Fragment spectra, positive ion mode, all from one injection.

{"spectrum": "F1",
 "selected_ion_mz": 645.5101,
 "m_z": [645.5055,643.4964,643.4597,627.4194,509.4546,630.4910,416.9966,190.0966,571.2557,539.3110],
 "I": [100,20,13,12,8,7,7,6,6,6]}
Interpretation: Tentative composition C40H69O6+. This scan alone may not settle the call. Eluted at 12.7 min.

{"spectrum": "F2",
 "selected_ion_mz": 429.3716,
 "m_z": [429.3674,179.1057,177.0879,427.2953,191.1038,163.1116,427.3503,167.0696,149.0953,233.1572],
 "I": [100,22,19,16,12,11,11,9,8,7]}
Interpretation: Tentative composition C29H49O2+. Eluted at 12.7 min.

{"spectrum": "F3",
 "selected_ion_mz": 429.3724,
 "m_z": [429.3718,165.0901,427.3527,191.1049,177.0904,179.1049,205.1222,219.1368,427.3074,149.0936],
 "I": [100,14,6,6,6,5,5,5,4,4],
 "ion": ["precursor","C10H13O2+","","C12H15O2+","C11H13O2+","C11H15O2+","C13H17O2+","C14H19O2+","","C10H13O+"]}
Interpretation: Tentative composition C29H49O2+. Eluted at 12.7 min.
Candidates for C29H48O2 [M+H]+, with the chance of each: Cc1c(C)c2c(c(C)c1O)C=CC(C)(CCCC(C)CCCC(C)CCCC(C)C)O2 30% | C=C(C)C(CCC(C)CCCC(C)C)CCC1(C)CCc2c(C)c(O)c(C)c(C)c2O1 4% | none of these 66%

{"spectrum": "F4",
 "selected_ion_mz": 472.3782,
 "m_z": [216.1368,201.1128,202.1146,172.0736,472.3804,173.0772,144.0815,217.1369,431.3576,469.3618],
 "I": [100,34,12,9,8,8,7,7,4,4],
 "ion": ["C14H18NO+","","","C11H10NO+","precursor","","C10H10N+","","",""]}
Interpretation: Tentative composition C30H50NO3+. Eluted at 12.7 min.

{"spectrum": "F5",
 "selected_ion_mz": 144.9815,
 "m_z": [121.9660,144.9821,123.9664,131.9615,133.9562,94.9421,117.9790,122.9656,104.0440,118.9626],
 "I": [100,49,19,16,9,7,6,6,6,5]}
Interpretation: Reads as inorganic or metal-containing ion. Eluted at 12.8 min.

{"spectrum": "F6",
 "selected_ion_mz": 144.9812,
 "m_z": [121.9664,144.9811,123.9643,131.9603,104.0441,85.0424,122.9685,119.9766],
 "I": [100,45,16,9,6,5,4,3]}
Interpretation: Reads as inorganic or metal-containing ion. Eluted at 12.8 min.

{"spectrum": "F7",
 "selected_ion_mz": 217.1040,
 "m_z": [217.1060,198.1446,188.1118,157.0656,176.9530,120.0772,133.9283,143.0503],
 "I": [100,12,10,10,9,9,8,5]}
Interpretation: Reads as inorganic or metal-containing ion. This scan alone may not settle the call. Eluted at 12.8 min.

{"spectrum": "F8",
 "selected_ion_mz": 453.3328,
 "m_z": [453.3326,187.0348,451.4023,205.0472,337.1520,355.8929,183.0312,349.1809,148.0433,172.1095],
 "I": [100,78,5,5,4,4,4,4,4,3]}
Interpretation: Tentative composition C30H45O3+. This scan alone may not settle the call. Eluted at 12.8 min.

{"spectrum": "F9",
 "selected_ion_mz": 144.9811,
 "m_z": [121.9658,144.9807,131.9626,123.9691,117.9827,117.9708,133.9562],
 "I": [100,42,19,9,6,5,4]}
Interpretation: Tentative composition C5H2N2NaS+. This scan alone may not settle the call. Some main peaks are unassigned, so the spectrum may be mixed. Eluted at 12.8 min.

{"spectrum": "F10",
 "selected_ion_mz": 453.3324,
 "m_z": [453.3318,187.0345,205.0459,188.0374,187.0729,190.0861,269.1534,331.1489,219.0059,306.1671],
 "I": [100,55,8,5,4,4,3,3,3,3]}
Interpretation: Tentative composition C30H45O3+. This scan alone may not settle the call. Eluted at 12.8 min.

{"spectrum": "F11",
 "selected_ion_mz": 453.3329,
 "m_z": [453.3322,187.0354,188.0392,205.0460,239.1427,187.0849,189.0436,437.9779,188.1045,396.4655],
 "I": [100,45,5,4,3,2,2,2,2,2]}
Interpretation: Tentative composition C30H45O3+. This scan alone may not settle the call. Eluted at 12.9 min.

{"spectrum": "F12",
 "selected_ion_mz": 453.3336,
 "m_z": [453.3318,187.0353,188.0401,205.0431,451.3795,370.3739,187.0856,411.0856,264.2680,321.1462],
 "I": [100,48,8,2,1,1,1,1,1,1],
 "ion": ["precursor","C9H8NaO3+","","","","","","","",""]}
Interpretation: Tentative composition C28H46NaO3+. Eluted at 12.9 min.
Candidates for C28H46O3 [M+Na]+, with the chance of each: Cc1c(O)cc2c(c1C=O)OC(C)(CCCC(C)CCCC(C)CCCC(C)C)CC2 11% | Cc1cc(O)c(C=O)c2c1OC(C)(CCCC(C)CCCC(C)CCCC(C)C)CC2 10% | CC(=O)c1c(O)ccc2c1OC(C)(CCCC(C)CCCC(C)CCCC(C)C)CC2 6% | CC(=O)c1cc2c(cc1O)OC(C)(CCCC(C)CCCC(C)CCCC(C)C)CC2 4% | none of these 69%

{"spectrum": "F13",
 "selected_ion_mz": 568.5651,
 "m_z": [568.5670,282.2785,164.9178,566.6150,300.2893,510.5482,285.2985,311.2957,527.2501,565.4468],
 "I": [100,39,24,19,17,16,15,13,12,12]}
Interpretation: Composition C36H74NO3+; not identified further. This scan alone may not settle the call. Eluted at 12.9 min.

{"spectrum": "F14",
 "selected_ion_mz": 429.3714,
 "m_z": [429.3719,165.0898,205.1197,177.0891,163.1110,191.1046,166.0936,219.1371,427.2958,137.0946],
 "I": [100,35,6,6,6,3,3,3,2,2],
 "ion": ["precursor","C10H13O2+","C13H17O2+","C11H13O2+","C11H15O+","C12H15O2+","","C14H19O2+","","C9H13O+"]}
Interpretation: Likely formula C29H48O2 ([M+H]+, ion C29H49O2+). Class: Prenol lipids. Eluted at 12.9 min.
Candidates for C29H48O2 [M+H]+, with the chance of each: C=C(C)CCCC(C)CCCC(C)CCCC1(C)CCc2c(C)c(O)c(C)c(C)c2O1 30% | C=C(C)C(CCC(C)CCCC(C)C)CCC1(C)CCc2c(C)c(O)c(C)c(C)c2O1 3% | none of these 67%

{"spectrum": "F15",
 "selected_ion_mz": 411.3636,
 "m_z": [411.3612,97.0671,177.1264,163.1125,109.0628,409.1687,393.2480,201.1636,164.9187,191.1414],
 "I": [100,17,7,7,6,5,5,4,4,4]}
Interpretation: Tentative composition C29H47O+. This scan alone may not settle the call. Eluted at 13.1 min.

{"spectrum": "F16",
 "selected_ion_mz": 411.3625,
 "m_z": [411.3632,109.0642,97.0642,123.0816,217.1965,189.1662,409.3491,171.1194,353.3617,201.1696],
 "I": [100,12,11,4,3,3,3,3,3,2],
 "ion": ["precursor","C7H9O+","C6H9O+","C8H11O+","C16H25+","","","","",""]}
Interpretation: Tentative composition C29H47O+. This scan alone may not settle the call. Eluted at 13.1 min.
Candidates for C29H46O [M+H]+, with the chance of each: Stigmasta-4,22-dien-3-one, CCC(C=CC(C)C1CCC2C3CCC4=CC(=O)CCC4(C)C3CCC12C)C(C)C 6% | C=C(CCC(C)C1CCC2C3CCC4=CC(=O)CCC4(C)C3CCC12C)C(C)(C)C 5% | CC(C)=C(C)CCC(C)C1CCC2C3C(C)CC4=CC(=O)CCC4(C)C3CCC12C 4% | C=C(C)C(C)(C)CCC(C)C1CCC2C3CCC4=CC(=O)CCC4(C)C3CCC12C 4% | C=C(CCC(C)C1CCC2C3CCC4=CC(=O)CCC4(C)C3CCC12C)C(C)CC 3% | none of these 78%

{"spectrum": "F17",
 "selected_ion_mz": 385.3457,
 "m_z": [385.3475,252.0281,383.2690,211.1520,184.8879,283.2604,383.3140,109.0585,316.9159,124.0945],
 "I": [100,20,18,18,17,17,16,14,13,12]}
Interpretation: Tentative composition C27H45O+. This scan alone may not settle the call. Some main peaks are unassigned, so the spectrum may be mixed. Eluted at 13.1 min.

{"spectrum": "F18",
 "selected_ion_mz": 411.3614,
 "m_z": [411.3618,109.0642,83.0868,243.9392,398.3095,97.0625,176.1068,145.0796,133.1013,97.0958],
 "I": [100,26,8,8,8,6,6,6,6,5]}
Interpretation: Tentative composition C29H47O+. This scan alone may not settle the call. Eluted at 13.1 min.

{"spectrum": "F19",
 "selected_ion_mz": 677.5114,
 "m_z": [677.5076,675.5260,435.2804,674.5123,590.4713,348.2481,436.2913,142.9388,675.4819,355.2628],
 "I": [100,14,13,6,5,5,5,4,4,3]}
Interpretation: Tentative composition C37H70N2NaO7+. Another ion of the same compound would help confirm this. Eluted at 13.1 min.

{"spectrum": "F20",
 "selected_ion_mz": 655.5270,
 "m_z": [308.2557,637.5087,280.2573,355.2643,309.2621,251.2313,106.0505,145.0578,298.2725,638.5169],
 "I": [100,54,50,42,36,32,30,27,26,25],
 "ion": ["C19H34NO2+","C37H69N2O6+ loss of H2O","","C24H35O2+","","","C3H8NO3+","","C18H36NO2+",""]}
Interpretation: Tentatively NAGlySer 15:0/17:0, CCCCCCCCCCCCCCC(=O)OC(CCCCCCCC)CCCCCCCC(=O)NCC(=O)NC(CO)C(=O)O or a related isomer (C37H70N2O7, [M+H]+). Eluted at 13.1 min.
Candidates for C37H70N2O7 [M+H]+, with the chance of each: NAGlySer 15:0/17:0, CCCCCCCCCCCCCCC(=O)OC(CCCCCCCC)CCCCCCCC(=O)NCC(=O)NC(CO)C(=O)O 15% | CC(C)CCCCCCCCCCCC(=O)OC(CCCCCCCCCCCC(C)C)CC(=O)NCC(=O)NC(CO)C(=O)O 13% | none of these 72%

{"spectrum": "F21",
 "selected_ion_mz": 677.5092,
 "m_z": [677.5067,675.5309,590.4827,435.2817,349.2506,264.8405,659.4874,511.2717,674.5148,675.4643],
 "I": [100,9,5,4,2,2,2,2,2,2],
 "ion": ["precursor","","","C22H40N2NaO5+","","","C37H68N2NaO6+ loss of H2O","","",""]}
Interpretation: Composition C37H70N2NaO7+; not identified further. Class: Carboxylic acids and derivatives. Another ion of the same compound would help confirm this. Eluted at 13.1 min.

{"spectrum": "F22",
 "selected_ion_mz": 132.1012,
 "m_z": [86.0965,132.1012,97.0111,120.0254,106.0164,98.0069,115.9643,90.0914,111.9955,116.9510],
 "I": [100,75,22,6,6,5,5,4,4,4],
 "ion": ["C5H12N+ loss of CH2O2","precursor","","","","","","","",""]}
Interpretation: Tentatively Leucine, CC(C)CC(N)C(=O)O or a related isomer (C6H13NO2, [M+H]+). Class: Carboxylic acids and derivatives. Eluted at 13.2 min.
Candidates for C6H13NO2 [M+H]+, with the chance of each: Leucine, CC(C)CC(N)C(=O)O 51% | Isoleucine, CCC(C)C(N)C(=O)O 7% | none of these 42%

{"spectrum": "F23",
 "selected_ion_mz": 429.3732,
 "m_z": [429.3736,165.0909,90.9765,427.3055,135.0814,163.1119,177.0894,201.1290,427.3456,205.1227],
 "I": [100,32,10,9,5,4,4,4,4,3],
 "ion": ["precursor","C10H13O2+","","","C9H11O+","C11H15O+","C11H13O2+","","","C13H17O2+"]}
Interpretation: Tentative composition C29H49O2+. Eluted at 13.2 min.

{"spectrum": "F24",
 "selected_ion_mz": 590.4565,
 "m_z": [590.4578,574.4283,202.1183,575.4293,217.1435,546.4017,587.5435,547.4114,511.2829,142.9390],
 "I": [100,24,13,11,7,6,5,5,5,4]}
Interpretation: No confident formula. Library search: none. Eluted at 13.2 min.

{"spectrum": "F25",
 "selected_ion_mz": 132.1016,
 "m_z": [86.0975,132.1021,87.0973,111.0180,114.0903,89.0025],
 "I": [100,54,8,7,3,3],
 "ion": ["C5H12N+ loss of CH2O2","precursor","","","",""]}
Interpretation: Tentatively Leucine, CC(C)CC(N)C(=O)O or a related isomer (C6H13NO2, [M+H]+). Class: Carboxylic acids and derivatives. Eluted at 13.2 min.
Candidates for C6H13NO2 [M+H]+, with the chance of each: Leucine, CC(C)CC(N)C(=O)O 64% | Isoleucine, CCC(C)C(N)C(=O)O 6% | none of these 30%

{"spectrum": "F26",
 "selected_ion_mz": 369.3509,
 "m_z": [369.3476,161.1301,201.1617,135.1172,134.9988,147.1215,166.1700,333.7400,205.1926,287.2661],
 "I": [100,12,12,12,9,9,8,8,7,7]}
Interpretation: Composition C27H45+; not identified further. This scan alone may not settle the call. Eluted at 13.3 min.

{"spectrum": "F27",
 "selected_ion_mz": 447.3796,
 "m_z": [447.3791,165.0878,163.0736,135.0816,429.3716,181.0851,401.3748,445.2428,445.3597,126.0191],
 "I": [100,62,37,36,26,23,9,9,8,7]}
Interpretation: Tentative composition C29H51O3+. Eluted at 13.3 min.

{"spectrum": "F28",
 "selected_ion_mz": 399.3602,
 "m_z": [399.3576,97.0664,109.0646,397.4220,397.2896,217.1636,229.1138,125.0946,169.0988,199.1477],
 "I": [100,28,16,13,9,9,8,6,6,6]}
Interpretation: Composition C28H47O+; not identified further. This scan alone may not settle the call. Eluted at 13.3 min.

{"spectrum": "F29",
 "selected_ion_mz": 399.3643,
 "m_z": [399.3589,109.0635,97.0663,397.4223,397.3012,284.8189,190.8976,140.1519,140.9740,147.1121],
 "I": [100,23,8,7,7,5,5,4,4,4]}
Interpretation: Tentative composition C28H47O+. This scan alone may not settle the call. Eluted at 13.3 min.

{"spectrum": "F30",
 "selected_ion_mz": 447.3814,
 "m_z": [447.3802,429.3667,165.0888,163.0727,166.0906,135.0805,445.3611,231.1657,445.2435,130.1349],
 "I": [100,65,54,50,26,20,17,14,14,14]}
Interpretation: Tentative composition C29H51O3+. Eluted at 13.3 min.

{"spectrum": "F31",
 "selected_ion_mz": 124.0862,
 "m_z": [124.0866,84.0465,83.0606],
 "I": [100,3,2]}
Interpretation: Composition C6H10N3+; not identified further. This scan alone may not settle the call. Eluted at 13.3 min.

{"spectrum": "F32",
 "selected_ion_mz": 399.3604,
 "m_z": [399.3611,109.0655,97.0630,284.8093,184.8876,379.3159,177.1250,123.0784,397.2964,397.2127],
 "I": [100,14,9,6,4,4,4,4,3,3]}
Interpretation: Tentative composition C28H47O+. Eluted at 13.3 min.

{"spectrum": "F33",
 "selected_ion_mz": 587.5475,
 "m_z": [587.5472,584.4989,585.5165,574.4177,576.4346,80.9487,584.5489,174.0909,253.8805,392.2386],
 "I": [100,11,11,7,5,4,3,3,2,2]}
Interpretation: Composition C36H72N2NaO2+; not identified further. Another ion of the same compound would help confirm this. Eluted at 13.4 min.

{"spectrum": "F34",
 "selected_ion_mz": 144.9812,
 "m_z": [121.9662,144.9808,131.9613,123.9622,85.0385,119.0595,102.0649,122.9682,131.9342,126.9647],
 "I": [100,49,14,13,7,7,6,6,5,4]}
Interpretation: Reads as inorganic or metal-containing ion. Eluted at 13.4 min.

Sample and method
Sample origin: Mus musculus
MS platform: maXis
Run details: treatment: normal chow diet; method: reverse phase C18, ESI positive, maXis Impact HD; antibiotics: none; strain: C57Bl/6; extract: ethanol-water (9:1); material: feces; time: 6 months
Title: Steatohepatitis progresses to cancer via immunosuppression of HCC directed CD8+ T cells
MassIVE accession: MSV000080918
